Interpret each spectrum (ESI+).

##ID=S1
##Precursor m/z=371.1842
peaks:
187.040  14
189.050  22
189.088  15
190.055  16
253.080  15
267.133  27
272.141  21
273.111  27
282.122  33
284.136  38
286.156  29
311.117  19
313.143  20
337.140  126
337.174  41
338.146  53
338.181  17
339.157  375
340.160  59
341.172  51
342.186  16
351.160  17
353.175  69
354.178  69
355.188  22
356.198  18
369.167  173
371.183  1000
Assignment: Best ion formula, uncertain: C20H28NaO5+. This ion alone may not settle the call. (p = 0.65). tR 3.2 min.
Fragment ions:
  189.050 = C9H10NaO3+
  189.088 = C10H14NaO2+
  267.133 = C16H20NaO2+
  339.157 = C19H24NaO4+ (loss of CH4O)
  341.172 = C19H26NaO4+ (loss of CH2O)
  353.175 = C20H26NaO4+ (loss of H2O)
  371.183 = C20H28NaO5+ precursor

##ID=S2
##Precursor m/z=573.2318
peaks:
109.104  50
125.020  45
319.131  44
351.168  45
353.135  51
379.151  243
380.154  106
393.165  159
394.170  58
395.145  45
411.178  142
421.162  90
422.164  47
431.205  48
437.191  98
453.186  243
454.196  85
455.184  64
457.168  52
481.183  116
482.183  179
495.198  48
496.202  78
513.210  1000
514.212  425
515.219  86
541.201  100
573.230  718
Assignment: Ion C28H38NaO11+, likely [M+Na]+ of C28H38O11; structure open. (p = 0.80). tR 4.2 min.
Fragment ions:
  125.020 = C4H6NaO3+
  319.131 = C19H20NaO3+
  351.168 = C15H27O9+
  379.151 = C21H24NaO5+
  393.165 = C22H26NaO5+
  395.145 = C21H24NaO6+
  411.178 = C22H28NaO6+
  513.210 = C26H34NaO9+ (loss of C2H4O2)
  515.219 = C26H36NaO9+ (loss of C2H2O2)
  541.201 = C27H34NaO10+ (loss of CH4O)
  573.230 = C28H38NaO11+ precursor

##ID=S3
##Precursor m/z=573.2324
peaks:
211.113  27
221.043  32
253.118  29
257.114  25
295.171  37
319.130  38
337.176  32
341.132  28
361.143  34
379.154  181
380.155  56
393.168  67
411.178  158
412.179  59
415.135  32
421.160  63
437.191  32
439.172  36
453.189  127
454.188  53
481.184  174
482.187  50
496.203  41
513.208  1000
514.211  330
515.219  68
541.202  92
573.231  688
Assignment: Ion C28H38NaO11+, likely [M+Na]+ of C28H38O11; structure open. (p = 0.81). tR 4.3 min.
Fragment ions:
  393.168 = C22H26NaO5+
  411.178 = C22H28NaO6+
  513.208 = C26H34NaO9+ (loss of C2H4O2)
  541.202 = C27H34NaO10+ (loss of CH4O)
  573.231 = C28H38NaO11+ precursor

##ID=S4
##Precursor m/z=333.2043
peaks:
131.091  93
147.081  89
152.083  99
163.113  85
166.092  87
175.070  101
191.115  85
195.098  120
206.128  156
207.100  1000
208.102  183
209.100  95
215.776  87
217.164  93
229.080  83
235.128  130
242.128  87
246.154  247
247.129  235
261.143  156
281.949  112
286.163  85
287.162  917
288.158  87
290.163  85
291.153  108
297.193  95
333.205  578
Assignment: Ion C18H30NaO4+, likely [M+Na]+ of C18H30O4; structure open. A better scan would help confirm this. (p = 0.80). tR 5.1 min.
Fragment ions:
  147.081 = C10H11O+
  163.113 = C11H15O+
  195.098 = C9H16NaO3+
  235.128 = C12H20NaO3+ (loss of C6H10O)
  247.129 = C13H20NaO3+ (loss of C5H10O)
  261.143 = C14H22NaO3+ (loss of C4H8O)
  287.162 = C16H24NaO3+ (loss of C2H6O)
  291.153 = C15H24NaO4+ (loss of C3H6)
  333.205 = C18H30NaO4+ precursor

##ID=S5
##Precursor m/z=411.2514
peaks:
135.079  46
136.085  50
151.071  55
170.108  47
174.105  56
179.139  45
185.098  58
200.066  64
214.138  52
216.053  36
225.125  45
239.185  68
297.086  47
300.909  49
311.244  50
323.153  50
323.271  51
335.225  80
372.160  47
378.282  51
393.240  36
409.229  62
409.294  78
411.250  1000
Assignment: Best ion formula, uncertain: C24H36NaO4+. This ion alone may not settle the call. tR 5.9 min.

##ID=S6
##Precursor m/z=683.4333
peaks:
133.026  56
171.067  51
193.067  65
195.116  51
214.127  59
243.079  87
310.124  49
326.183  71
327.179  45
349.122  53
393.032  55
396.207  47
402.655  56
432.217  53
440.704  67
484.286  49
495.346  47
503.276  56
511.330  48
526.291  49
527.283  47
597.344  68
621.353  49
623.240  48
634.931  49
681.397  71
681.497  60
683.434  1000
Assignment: Best ion formula, uncertain: C35H64NaO11+. This ion alone may not settle the call. tR 6.3 min.

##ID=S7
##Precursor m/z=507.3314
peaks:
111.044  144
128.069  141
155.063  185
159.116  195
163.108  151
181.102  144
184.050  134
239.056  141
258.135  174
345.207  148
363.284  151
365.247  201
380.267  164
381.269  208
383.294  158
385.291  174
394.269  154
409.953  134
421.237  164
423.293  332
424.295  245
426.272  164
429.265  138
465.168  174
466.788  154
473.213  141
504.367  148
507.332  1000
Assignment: Best ion formula, uncertain: C29H47O7+. A better scan would help confirm this. tR 6.4 min.

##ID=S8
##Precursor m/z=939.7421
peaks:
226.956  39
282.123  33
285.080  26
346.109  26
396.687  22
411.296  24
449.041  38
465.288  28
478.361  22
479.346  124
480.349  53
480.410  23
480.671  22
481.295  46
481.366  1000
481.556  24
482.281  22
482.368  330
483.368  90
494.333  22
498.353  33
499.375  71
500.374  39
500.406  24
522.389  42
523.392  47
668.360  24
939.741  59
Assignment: Best ion formula, uncertain: C60H100NaO6+. (p = 0.60). tR 7.7 min.

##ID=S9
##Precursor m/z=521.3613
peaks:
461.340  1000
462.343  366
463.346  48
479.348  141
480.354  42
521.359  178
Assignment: Ion C32H50NaO4+, likely [M+Na]+ of C32H50O4; structure open. (p = 0.78). tR 8.8 min.
Fragment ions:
  461.340 = C30H46NaO2+ (loss of C2H4O2)
  479.348 = C30H48NaO3+ (loss of C2H2O)
  521.359 = C32H50NaO4+ precursor

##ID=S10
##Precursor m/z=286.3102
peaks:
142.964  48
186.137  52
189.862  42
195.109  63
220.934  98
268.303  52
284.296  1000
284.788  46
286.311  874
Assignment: Best ion formula, uncertain: C18H40NO+. A better scan would help confirm this. tR 9.0 min.

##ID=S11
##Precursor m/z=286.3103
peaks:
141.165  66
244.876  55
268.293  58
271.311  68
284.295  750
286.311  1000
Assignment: Best ion formula, uncertain: C18H40NO+. tR 9.0 min.

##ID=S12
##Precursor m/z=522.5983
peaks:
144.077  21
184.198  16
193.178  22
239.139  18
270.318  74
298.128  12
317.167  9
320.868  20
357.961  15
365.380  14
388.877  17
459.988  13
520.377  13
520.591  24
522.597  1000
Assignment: Best ion formula, uncertain: C36H76N+. tR 9.5 min.

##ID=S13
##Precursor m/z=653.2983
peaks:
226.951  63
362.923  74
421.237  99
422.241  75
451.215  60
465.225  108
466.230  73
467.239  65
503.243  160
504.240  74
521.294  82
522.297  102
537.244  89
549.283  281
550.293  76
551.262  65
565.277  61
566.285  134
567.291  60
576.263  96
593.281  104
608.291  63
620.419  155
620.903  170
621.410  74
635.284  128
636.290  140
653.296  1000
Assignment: Ion C37H41N4O7+, likely [M+H]+ of C37H40N4O7; structure open. A better scan would help confirm this. (p = 0.76). tR 9.6 min.
Fragment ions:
  466.230 = C26H32N3O5+
  522.297 = C35H40NO3+
  551.262 = C33H35N4O4+
  565.277 = C34H37N4O4+ (loss of C3H4O3)
  593.281 = C35H37N4O5+ (loss of C2H4O2)
  635.284 = C37H39N4O6+ (loss of H2O)
  653.296 = C37H41N4O7+ precursor

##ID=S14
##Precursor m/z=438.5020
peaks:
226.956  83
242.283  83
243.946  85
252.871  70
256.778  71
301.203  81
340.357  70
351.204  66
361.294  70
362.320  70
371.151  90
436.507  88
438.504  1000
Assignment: Best ion formula, uncertain: C30H64N+. A better scan would help confirm this. tR 10.5 min.

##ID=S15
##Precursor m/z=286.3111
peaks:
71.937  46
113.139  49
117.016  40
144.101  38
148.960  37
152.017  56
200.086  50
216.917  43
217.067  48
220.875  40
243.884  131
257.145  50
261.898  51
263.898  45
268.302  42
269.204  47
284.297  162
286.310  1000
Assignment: The ion is C18H40NO+. A better scan would help confirm this. tR 10.8 min.

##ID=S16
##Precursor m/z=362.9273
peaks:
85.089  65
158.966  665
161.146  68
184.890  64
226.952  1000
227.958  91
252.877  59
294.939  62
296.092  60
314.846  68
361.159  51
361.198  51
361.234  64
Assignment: Reads as inorganic or metal-containing ion. (p = 0.80). tR 11.0 min.

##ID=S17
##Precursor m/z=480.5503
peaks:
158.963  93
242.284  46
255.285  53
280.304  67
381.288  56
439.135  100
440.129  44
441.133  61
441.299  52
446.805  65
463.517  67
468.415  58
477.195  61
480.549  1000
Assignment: Best ion formula, uncertain: C33H70N+. A better scan would help confirm this. tR 11.2 min.

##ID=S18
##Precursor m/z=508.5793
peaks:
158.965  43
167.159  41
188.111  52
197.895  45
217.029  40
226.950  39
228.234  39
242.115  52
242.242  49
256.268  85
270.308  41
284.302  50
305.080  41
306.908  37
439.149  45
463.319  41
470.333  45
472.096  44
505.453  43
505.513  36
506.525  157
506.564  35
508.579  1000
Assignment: Best ion formula, uncertain: C35H74N+. A better scan would help confirm this. tR 11.4 min.

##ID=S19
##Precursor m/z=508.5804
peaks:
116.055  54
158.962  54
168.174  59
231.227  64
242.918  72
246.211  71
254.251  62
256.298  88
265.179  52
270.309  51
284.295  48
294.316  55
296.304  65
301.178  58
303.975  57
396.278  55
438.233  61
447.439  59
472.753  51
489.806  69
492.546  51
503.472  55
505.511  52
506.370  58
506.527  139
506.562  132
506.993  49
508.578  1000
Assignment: Best ion formula, uncertain: C35H74N+. A better scan would help confirm this. tR 11.7 min.

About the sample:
Organism or sample type: Cyanobacteria
Instrument: maXis
Preparation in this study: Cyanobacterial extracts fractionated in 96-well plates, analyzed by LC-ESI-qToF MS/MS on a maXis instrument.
Run details: method: LC-ESI-qToF MS/MS, maXis
Dataset: Cyanobacteria
